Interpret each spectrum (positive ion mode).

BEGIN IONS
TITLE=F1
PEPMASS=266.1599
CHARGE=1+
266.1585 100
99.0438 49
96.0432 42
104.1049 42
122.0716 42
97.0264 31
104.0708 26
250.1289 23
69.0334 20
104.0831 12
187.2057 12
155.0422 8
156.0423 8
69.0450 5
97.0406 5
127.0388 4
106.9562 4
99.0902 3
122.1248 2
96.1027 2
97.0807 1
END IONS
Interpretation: Ion C11H24NO6+, likely [M]+ of C11H24NO6; structure open. This scan alone may not settle the call. Confidence 0.90. Observed at 0.5 min.
Structure candidates for C11H24NO6 [M]+, most likely first: C[N+](C)(C)CCOC1OC(CO)C(O)C(O)C1O: 0.41 | C[N+](C)(C)CCOCC1OC(O)C(O)C(O)C1O: 0.04 | other: 0.55

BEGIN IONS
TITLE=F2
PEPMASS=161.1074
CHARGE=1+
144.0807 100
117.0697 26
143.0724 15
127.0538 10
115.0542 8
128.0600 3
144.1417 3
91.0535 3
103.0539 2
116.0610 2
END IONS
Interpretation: Neutral losses: NH3 to 144.0807. Likely Tryptamine, NCCc1c[nH]c2ccccc12 (C10H12N2, [M+H]+). Likely class: Indoles and derivatives. Confidence 0.81. Observed at 0.7 min.
Structure candidates for C10H12N2 [M+H]+, most likely first: Tryptamine, NCCc1c[nH]c2ccccc12: 0.81 | other: 0.19

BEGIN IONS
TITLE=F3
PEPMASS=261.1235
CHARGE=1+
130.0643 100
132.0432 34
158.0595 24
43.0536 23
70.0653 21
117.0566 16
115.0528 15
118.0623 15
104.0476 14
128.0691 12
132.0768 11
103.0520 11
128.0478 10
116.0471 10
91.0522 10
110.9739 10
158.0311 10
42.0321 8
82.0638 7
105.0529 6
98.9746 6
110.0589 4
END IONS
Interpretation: Fragment formulas: 132.0432 C8H6NO+, 130.0643 C9H8N+. Ion C14H17N2O3+, likely [M+H]+ of C14H16N2O3; structure open. Confidence 0.89. Observed at 0.9 min.

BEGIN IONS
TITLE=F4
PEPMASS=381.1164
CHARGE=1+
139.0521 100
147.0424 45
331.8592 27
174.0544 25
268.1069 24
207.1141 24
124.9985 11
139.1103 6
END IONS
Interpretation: Candidate ion formulas, none certain: C12H22N4O8P+ (88% of fragment height). Observed at 1.0 min.

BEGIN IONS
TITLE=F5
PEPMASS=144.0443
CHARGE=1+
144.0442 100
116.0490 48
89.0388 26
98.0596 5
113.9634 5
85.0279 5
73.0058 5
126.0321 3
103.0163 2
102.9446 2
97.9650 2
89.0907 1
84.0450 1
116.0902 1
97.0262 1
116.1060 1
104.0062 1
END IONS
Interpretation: Neutral losses: CO to 116.0490. Ion C9H6NO+, likely [M+H]+ of C9H5NO; structure open. This scan alone may not settle the call. Confidence 0.79. Observed at 1.3 min.

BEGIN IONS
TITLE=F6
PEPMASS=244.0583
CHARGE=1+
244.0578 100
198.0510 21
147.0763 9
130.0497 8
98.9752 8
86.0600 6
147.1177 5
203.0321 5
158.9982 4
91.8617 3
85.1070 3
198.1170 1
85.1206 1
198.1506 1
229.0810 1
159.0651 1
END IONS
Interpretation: Ion C11H11NNaO4+, likely [M+Na]+ of C11H11NO4; structure open. This ion alone may not settle the call. Confidence 0.88. Observed at 1.4 min.

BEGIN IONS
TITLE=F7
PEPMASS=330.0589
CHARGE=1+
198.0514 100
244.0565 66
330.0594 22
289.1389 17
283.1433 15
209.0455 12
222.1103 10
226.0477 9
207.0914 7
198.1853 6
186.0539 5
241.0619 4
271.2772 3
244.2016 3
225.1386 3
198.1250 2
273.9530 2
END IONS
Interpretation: Neutral losses: C3H2O3 to 244.0565. Ion C14H13NNaO7+, likely [M+Na]+ of C14H13NO7; structure open. This ion alone may not settle the call. Confidence 0.82. Observed at 1.4 min.

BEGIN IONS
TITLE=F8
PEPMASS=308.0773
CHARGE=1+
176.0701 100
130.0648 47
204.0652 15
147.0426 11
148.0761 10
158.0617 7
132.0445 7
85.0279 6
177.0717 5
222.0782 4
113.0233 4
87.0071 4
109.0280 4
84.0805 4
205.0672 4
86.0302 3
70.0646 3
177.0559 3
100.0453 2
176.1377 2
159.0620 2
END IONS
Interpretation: Assigned ions: 204.0652 C11H10NO3+, 176.0701 C10H10NO2+, 130.0648 C9H8N+. Ion C14H14NO7+, likely [M+H]+ of C14H13NO7; structure open. Confidence 0.85. Observed at 1.5 min.

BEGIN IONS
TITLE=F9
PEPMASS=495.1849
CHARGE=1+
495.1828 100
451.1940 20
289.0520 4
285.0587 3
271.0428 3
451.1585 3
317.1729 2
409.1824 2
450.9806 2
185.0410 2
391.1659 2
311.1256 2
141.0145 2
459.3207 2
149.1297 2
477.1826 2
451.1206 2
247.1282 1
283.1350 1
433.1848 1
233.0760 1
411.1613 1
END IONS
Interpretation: Neutral losses: CO2 to 451.1940, C3H2O3 to 409.1824. Best ion formula, uncertain: C22H32NaO11+. Confidence 0.59. Observed at 1.5 min.

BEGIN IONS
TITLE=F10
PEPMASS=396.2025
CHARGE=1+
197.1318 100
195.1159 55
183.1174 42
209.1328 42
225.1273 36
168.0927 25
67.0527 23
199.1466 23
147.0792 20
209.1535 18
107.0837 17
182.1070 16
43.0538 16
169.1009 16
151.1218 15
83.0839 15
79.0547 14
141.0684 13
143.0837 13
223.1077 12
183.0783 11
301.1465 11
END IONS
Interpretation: Peaks explained: 197.1318 C15H17+, 195.1159 C15H15+, 183.1174 C14H15+. Ion C20H30NO7+, likely [M+NH4]+ of C20H26O7; structure open. Confidence 0.85. Observed at 1.6 min.
Structure candidates for C20H26O7 [M+NH4]+, most likely first: COC(=O)CC1OC(=O)C=C2C3(C)CCCC(C)(C(C)=O)C3C(O)C3OC213: 0.08 | COC(=O)C1C2C3(CC(O)C(O)C2(C)C(=O)O3)C2CCC3(C)CC12CC3=O: 0.04 | other: 0.88

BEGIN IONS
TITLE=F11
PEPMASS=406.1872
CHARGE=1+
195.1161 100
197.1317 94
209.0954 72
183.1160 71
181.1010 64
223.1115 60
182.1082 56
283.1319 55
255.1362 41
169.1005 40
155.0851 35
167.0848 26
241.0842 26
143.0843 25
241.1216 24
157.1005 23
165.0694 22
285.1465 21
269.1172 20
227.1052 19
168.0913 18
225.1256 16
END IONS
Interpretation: Probably not a sample metabolite as such: calcium adduct ion, CaC17H34O8+. Confidence 0.76. Observed at 1.7 min.

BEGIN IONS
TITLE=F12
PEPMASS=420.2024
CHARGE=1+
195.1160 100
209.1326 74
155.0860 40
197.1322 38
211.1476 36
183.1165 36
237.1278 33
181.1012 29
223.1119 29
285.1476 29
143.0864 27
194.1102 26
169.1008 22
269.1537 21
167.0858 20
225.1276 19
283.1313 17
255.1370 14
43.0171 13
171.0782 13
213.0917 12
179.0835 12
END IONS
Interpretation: Ion C22H30NO7+, likely [M+NH4]+ of C22H26O7; structure open. Confidence 0.90. Observed at 1.8 min.
Structure candidates for C22H26O7 [M+NH4]+, most likely first: C=C1CC23CC1CCC2C12OC(=O)C(C)(C4OC4C1OC(C)=O)C2C3C(=O)OC: 0.06 | C=C1CC23CC1(OC(C)=O)CCC2C12CCC(=O)C(C)(C(=O)O1)C2C3C(=O)OC: 0.06 | other: 0.88

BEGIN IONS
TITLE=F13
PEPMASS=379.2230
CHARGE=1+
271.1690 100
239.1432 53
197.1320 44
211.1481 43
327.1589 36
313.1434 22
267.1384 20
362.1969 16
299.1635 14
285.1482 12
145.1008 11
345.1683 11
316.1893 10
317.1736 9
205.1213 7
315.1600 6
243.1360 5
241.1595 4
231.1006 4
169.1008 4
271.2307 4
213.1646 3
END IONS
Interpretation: Neutral losses: NH3 to 362.1969. Best ion formula, uncertain: C20H31N2O5+. Confidence 0.59. Observed at 1.8 min.

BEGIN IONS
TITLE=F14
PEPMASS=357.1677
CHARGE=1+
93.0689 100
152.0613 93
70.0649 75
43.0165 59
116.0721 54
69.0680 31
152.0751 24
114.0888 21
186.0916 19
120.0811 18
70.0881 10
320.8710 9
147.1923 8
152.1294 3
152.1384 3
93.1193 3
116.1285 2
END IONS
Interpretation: Small ions: 120.0811 C8H10N+, 70.0649 C4H8N+. Possible markers: 120.0811 (phenylalanine immonium), 70.0649 (proline immonium). Observed at 1.9 min.

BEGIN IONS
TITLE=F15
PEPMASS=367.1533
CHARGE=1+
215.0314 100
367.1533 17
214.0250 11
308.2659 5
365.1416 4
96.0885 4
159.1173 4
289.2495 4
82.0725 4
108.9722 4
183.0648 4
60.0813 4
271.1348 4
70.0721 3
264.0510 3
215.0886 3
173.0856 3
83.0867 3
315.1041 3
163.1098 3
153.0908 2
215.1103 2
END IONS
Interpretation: Ion C20H24NaO5+, likely [M+Na]+ of C20H24O5; structure open. This scan alone may not settle the call. Confidence 0.79. Observed at 2.0 min.

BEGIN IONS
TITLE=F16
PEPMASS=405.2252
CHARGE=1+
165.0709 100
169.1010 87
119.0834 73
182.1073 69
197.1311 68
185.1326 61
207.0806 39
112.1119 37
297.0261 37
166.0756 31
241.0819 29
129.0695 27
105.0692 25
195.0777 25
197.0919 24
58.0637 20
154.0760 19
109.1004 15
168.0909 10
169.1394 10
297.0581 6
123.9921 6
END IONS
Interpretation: Small ions: 169.1010 C13H13+, 129.0695 C10H9+, 112.1119 C7H14N+, 109.1004 C8H13+, 105.0692 C8H9+. Observed at 2.0 min.

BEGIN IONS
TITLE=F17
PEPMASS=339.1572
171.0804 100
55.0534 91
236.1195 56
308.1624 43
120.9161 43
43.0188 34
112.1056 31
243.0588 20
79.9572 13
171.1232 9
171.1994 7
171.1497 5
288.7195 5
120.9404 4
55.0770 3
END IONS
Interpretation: Small ions: 171.1497 C9H19N2O+, 171.1232 C7H15N4O+, 55.0534 C4H7+, 43.0188 C2H3O+. Candidate ion formulas, none certain: C17H19N6O2+ (51% of fragment height). Observed at 2.2 min.

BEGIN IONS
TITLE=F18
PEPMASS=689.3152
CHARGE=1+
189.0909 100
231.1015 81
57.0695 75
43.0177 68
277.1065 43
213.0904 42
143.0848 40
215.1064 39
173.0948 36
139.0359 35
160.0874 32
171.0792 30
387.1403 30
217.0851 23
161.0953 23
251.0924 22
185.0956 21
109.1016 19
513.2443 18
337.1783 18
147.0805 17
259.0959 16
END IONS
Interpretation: Small ions: 143.0848 C11H11+, 109.1016 C8H13+, 57.0695 C4H9+, 43.0177 C2H3O+. Candidate ion formulas, none certain: C34H50NaO13+ (100% of fragment height). Observed at 2.9 min.

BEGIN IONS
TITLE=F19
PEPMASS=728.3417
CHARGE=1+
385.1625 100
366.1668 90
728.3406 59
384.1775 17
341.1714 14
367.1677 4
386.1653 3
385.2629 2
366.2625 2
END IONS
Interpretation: Candidate ion formulas, none certain: C35H55NO13P+ (97% of fragment height). Observed at 3.0 min.

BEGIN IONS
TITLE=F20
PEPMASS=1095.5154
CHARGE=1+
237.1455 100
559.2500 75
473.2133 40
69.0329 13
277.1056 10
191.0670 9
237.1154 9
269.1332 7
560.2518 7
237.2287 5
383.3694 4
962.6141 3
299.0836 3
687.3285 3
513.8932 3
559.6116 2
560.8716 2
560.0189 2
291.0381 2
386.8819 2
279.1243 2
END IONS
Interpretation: Ion C56H80NaO20+, likely [2M+Na]+ of C28H40O10; structure open. This ion alone may not settle the call. Confidence 0.76. Observed at 4.1 min.

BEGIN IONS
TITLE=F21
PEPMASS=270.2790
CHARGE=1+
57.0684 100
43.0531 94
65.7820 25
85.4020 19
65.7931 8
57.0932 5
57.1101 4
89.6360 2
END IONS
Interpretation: Composition C17H36NO+; not identified further. This scan alone may not settle the call. Observed at 4.7 min.

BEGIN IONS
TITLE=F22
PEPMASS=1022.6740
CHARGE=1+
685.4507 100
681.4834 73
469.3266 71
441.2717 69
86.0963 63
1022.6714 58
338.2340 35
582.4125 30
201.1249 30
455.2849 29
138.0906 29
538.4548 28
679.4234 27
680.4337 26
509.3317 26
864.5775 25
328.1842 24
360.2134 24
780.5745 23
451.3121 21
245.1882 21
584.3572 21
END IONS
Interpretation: Fragment formulas: 681.4834 C41H65N2O6+, 86.0963 C5H12N+. [M+H]+ of C52H91N7O13; probably Surfactin B, CC(C)CCCCCCCCC1CC(=O)NC(CCC(=O)O)C(=O)NC(CC(C)C)C(=O)NC(CC(C)C)C(=O)NC(C(C)C)C(=O)NC(CC(=O)O)C(=O)NC(CC(C)C)C(=O)NC(CC(C)C)C(=O)O1 or a near isomer. Confidence 0.88. Observed at 4.8 min.
Structure candidates for C52H91N7O13 [M+H]+, most likely first: Surfactin B, CC(C)CCCCCCCCC1CC(=O)NC(CCC(=O)O)C(=O)NC(CC(C)C)C(=O)NC(CC(C)C)C(=O)NC(C(C)C)C(=O)NC(CC(=O)O)C(=O)NC(CC(C)C)C(=O)NC(CC(C)C)C(=O)O1: 0.22 | Surfactin, CCCCCCCCCCCC1CC(=O)NC(CCC(=O)O)C(=O)NC(CC(C)C)C(=O)NC(CC(C)C)C(=O)NC(C(C)C)C(=O)NC(CC(=O)O)C(=O)NC(CC(C)C)C(=O)NC(CC(C)C)C(=O)O1: 0.16 | CCC(C)C1NC(=O)C(CC(C)C)NC(=O)C(CC(=O)O)NC(=O)C(C(C)C)NC(=O)C(CC(C)C)NC(=O)C(CC(C)C)NC(=O)C(CCC(=O)O)NC(=O)CC(CCCCCCCCC(C)C)OC1=O: 0.07 | CC(C)CCCCCCCCCC1CC(=O)NC(CC(=O)O)C(=O)NC(CC(C)C)C(=O)NC(CC(C)C)C(=O)NC(C(C)C)C(=O)NC(C(C)C)C(=O)NC(CCC(=O)O)C(=O)NC(CC(C)C)C(=O)O1: 0.05 | CCC(C)CCCCCCCC1CC(=O)NC(CCC(=O)O)C(=O)NC(CC(C)C)C(=O)NC(CC(C)C)C(=O)NC(C(C)C)C(=O)NC(CC(=O)O)C(=O)NC(CC(C)C)C(=O)NC(CC(C)C)C(=O)O1: 0.04 | other: 0.46

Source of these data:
Organism: Thapsia garganica
Preparation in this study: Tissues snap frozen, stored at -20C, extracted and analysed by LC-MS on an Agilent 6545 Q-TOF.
Dataset: Thapsia Chemical Defense
Accession: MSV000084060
